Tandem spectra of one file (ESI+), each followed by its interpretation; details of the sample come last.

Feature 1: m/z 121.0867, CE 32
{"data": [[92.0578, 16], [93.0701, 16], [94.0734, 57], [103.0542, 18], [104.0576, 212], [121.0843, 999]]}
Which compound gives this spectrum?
Unassigned. Observed at 202 s.

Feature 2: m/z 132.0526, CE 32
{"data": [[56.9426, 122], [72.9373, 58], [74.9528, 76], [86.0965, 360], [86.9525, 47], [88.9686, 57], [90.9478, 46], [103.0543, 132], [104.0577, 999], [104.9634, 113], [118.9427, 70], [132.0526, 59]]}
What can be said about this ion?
Precursor loses CO to 104.0577. Observed at 203 s.

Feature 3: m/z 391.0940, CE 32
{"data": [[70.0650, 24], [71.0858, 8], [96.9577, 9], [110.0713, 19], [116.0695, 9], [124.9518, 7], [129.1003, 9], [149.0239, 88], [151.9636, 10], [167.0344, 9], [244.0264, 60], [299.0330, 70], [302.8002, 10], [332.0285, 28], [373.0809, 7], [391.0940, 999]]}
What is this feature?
Fragments with one fitting formula: 110.0713 C5H8N3+, 71.0858 C5H11+, 70.0650 C4H8N+. Often a marker: 110.0713 (histidine immonium), 70.0650 (proline immonium); isomers are possible. Observed at 203 s.

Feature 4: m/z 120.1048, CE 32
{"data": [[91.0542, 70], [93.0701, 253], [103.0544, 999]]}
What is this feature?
No annotation. The spectrum may be mixed. Observed at 203 s.

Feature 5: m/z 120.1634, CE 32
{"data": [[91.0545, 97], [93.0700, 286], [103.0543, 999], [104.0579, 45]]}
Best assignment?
No annotation. The spectrum may be mixed. Observed at 204 s.

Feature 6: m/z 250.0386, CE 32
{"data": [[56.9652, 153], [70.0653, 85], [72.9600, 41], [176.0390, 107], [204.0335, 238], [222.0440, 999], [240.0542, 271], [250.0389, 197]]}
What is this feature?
Likely calcium adduct ion: CaC10H12NO4+. Confidence 0.67. Observed at 204 s.

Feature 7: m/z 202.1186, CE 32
{"data": [[69.0701, 132, "C5H9+ loss of C3H7N3O3"], [70.0291, 60, "C3H4NO+ loss of C5H12N2O2"], [70.0655, 236, "C4H8N+ loss of C4H8N2O3"], [84.9602, 90], [86.0964, 999, "C5H12N+ loss of C3H4N2O3"], [88.0393, 341, "C3H6NO2+ loss of C5H10N2O"], [98.0233, 68, "C4H4NO2+ loss of C4H12N2O"], [112.0873, 186, "C5H10N3+ loss of C3H6O3"], [113.0597, 159, "C6H9O2+ loss of C2H7N3O"], [132.1016, 137, "C6H14NO2+ loss of C2H2N2O"], [138.0670, 55, "C6H8N3O+ loss of C2H8O2"], [153.0665, 105, "C7H9N2O2+ loss of CH7NO"], [155.0811, 56, "C7H11N2O2+ loss of CH5NO"], [156.1387, 94], [175.1226, 48], [183.9120, 103], [189.0005, 150], [195.0783, 76]]}
What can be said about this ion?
Best ion formula, uncertain: C8H16N3O3+. Confidence 0.58. Observed at 205 s.

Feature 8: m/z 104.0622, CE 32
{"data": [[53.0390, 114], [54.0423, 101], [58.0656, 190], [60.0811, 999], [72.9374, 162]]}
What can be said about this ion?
Not annotated. The spectrum may be mixed. Observed at 205 s.

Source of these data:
Acquired on: Thermo Q Exactive HF-X Orbitrap
This injection: run type: pooled QC; material: Seminal plasma; chromatography: Reversed phase; Acquity UPLC HSS T3 C18 (100 x 2.1mm, 1.8um)
Data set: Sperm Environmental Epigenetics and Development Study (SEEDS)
